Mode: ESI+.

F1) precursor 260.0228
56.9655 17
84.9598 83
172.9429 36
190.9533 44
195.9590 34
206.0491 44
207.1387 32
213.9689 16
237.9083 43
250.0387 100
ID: Likely inorganic or metal-containing ion. Confidence 0.65. Eluted at 3.2 min.
